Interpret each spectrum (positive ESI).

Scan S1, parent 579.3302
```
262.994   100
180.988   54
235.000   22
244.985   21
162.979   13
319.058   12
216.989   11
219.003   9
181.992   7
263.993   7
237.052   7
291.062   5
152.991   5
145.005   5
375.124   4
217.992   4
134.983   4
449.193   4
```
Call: Ion C28H52O10P+, likely [M+H]+ of C28H51O10P; structure open. This scan alone may not settle the call. Confidence 0.80. RT = 8.3 min.
Annotated peaks: 145.005 = C5H6O3P+; 162.979 = C4H4O5P+; 180.988 = C4H6O6P+; 216.989 = C7H6O6P+; 219.003 = C7H8O6P+; 235.000 = C7H8O7P+; 237.052 = C8H14O6P+; 244.985 = C8H6O7P+; 262.994 = C8H8O8P+; 291.062 = C11H16O7P+
Candidates for C28H51O10P [M+H]+, with the chance of each: CCCCOC(=O)CC(C(=O)OCCCC)P(=O)(OCCCC)C(CC(=O)OCCCC)C(=O)OCCCC (in silico) (0.13); something else (0.87)

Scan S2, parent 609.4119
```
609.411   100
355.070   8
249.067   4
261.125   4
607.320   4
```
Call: Reads as siloxane background ion. This scan alone may not settle the call. Confidence 0.93. RT = 10.5 min

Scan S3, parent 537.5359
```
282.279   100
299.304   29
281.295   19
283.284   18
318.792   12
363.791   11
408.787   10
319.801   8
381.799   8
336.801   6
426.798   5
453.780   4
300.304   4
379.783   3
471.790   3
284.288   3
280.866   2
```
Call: [M+H]+ of C34H68N2O2; a weak lead is N-[2-(hexadecanoylamino)ethyl]hexadecanamide, CCCCCCCCCCCCCCCC(=O)NCCNC(=O)CCCCCCCCCCCCCCC or something close to it. Class: Fatty Acyls. This scan alone may not settle the call. Confidence 0.68. RT = 11.4 min.
Annotated peaks: 281.295 = C18H37N2+; 282.279 = C18H36NO+; 299.304 = C18H39N2O+
Candidates for C34H68N2O2 [M+H]+, with the chance of each: N-[2-(hexadecanoylamino)ethyl]hexadecanamide, CCCCCCCCCCCCCCCC(=O)NCCNC(=O)CCCCCCCCCCCCCCC (0.68); something else (0.32)

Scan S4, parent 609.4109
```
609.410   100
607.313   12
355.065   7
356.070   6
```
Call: Reads as siloxane background ion. This scan alone may not settle the call. Confidence 0.91. RT = 10.5 min

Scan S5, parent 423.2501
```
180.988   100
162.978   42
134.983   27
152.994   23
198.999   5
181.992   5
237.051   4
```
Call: [M+H]+ of C20H39O7P; best candidate, uncertain: dibutyl 2-dibutoxyphosphorylbutanedioate, CCCCOC(=O)CC(C(=O)OCCCC)P(=O)(OCCCC)OCCCC. Class: Organic phosphonic acids and derivatives. Confidence 0.64. RT = 7.5 min.
Annotated peaks: 134.983 = C3H4O4P+; 152.994 = C3H6O5P+; 162.978 = C4H4O5P+; 180.988 = C4H6O6P+; 198.999 = C4H8O7P+
Candidates for C20H39O7P [M+H]+, with the chance of each: dibutyl 2-dibutoxyphosphorylbutanedioate, CCCCOC(=O)CC(C(=O)OCCCC)P(=O)(OCCCC)OCCCC (0.64); something else (0.36)

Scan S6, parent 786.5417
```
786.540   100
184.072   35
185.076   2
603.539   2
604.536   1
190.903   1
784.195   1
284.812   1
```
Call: Ion formula probably C44H78NNaO7P+. This ion alone may not settle the call. Confidence 0.68. RT = 9.6 min

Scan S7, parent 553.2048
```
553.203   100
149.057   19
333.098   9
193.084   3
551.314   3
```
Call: Ion formula probably C28H34NaO10+. This scan alone may not settle the call. Confidence 0.73. RT = 6.7 min.
Annotated peaks: 149.057 = C7H10NaO2+; 553.203 = precursor
Candidates for C28H34O10 [M+Na]+, with the chance of each: bis[2-(2-benzoyloxyethoxy)ethyl] hexanedioate, O=C(CCCCC(=O)OCCOCCOC(=O)c1ccccc1)OCCOCCOC(=O)c1ccccc1 (0.34); something else (0.66)

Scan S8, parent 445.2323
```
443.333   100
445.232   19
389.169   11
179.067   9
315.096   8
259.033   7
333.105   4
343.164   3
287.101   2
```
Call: Ion formula probably C20H39NaO7P+. Some main peaks are unassigned, so the spectrum may be mixed. RT = 7.5 min

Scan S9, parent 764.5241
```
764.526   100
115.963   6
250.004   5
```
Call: Ion formula probably C43H75NO8P+. This scan alone may not settle the call. RT = 11.0 min

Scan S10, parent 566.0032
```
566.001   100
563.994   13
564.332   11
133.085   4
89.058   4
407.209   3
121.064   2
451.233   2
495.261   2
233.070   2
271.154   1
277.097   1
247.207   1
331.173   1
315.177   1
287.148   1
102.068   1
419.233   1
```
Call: Fragments with one fitting formula: 89.058 C4H9O2+. Formula: undetermined. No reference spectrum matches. RT = 6.9 min

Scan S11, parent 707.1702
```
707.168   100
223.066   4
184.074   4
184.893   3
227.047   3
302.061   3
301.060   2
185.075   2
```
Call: Reads as siloxane background ion. This scan alone may not settle the call. Confidence 0.93. RT = 9.6 min

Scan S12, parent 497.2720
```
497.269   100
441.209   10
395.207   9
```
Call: [M+Na]+ of C28H42O4S; best candidate, uncertain: Lunacalcipol, C=C1C(=CC=C2CCCC3(C)C(C(C)CC=CS(=O)(=O)C(C)(C)C)=CCC23)CC(O)CC1O. This scan alone may not settle the call. Confidence 0.54. RT = 7.7 min.
Annotated peaks: 441.209 = C24H34NaO4S+; 497.269 = precursor
Candidates for C28H42O4S [M+Na]+, with the chance of each: Lunacalcipol, C=C1C(=CC=C2CCCC3(C)C(C(C)CC=CS(=O)(=O)C(C)(C)C)=CCC23)CC(O)CC1O (0.54); something else (0.46)

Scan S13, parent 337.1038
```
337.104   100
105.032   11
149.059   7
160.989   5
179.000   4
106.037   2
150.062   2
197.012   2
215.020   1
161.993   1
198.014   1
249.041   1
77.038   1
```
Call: [M+Na]+ of C18H18O5, probably Diethylene glycol dibenzoate, O=C(OCCOCCOC(=O)c1ccccc1)c1ccccc1. Class: Benzene and substituted derivatives. This ion alone may not settle the call. Confidence 0.81. RT = 6.0 min

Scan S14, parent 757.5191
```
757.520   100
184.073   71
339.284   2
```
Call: Ranked ion formulas (unconfirmed): C45H74O7P+ 0.10. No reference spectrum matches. RT = 9.4 min

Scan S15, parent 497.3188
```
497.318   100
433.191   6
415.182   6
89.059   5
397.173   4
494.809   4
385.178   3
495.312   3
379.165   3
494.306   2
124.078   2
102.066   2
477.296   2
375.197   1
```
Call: Fragments with one fitting formula: 124.078 C7H10NO+, 89.059 C4H9O2+. Formula: undetermined. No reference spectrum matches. RT = 7.1 min

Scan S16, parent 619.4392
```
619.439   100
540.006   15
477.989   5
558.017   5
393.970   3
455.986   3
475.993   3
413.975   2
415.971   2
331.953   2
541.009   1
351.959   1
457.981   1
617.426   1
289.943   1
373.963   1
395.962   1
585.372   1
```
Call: Ion formula probably C31H64NaO10+. This ion alone may not settle the call. RT = 7.3 min

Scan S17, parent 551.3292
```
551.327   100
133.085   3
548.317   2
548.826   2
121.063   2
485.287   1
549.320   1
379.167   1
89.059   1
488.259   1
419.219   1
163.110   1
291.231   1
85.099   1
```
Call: Fragments with one fitting formula: 89.059 C4H9O2+, 85.099 C6H13+. Formula: undetermined. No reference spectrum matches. RT = 7.0 min

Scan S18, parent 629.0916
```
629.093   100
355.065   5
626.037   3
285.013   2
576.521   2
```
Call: Reads as siloxane background ion. This scan alone may not settle the call. Confidence 0.90. RT = 10.7 min

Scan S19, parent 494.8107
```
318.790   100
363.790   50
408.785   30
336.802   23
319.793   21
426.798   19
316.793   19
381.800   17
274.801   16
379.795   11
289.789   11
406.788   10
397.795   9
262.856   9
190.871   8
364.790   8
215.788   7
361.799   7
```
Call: Reads as inorganic or metal-containing ion. Confidence 0.80. RT = 10.8 min

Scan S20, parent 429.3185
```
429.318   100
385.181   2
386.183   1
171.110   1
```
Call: Ion formula probably C22H46NaO6+. This scan alone may not settle the call. RT = 7.1 min

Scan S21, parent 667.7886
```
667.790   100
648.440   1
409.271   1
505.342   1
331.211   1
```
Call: Reads as inorganic or metal-containing ion. This scan alone may not settle the call. Confidence 0.73. RT = 11.3 min

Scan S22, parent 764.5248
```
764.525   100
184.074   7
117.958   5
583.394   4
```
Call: Ion formula probably C43H75NO8P+. RT = 11.0 min

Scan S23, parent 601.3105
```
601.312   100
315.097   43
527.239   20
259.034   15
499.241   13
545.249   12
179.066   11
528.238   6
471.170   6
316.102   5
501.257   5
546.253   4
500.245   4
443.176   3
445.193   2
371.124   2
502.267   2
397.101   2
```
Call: Ion C28H51NaO10P+, likely [M+Na]+ of C28H51O10P; structure open. Confidence 0.85. RT = 8.2 min.
Annotated peaks: 179.066 = C8H12NaO3+; 371.124 = C15H25NaO7P+; 445.193 = C19H35NaO8P+; 527.239 = C24H41NaO9P+; 545.249 = C24H43NaO10P+; 601.312 = precursor

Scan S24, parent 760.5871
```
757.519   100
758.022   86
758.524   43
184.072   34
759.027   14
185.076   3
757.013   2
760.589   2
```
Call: The ion is C42H83NO8P+. This scan alone may not settle the call. Some main peaks are unassigned, so the spectrum may be mixed. RT = 9.4 min

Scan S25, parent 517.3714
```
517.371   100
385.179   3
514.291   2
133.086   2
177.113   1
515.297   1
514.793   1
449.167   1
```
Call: Ion formula probably C26H54NaO8+. This scan alone may not settle the call. RT = 7.1 min

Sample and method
Organism: Homo sapiens
Mass spectrometer: maXis
Clinical group: pregnant
Treatment: after probiotic supplement
Material: vaginal swab
Method: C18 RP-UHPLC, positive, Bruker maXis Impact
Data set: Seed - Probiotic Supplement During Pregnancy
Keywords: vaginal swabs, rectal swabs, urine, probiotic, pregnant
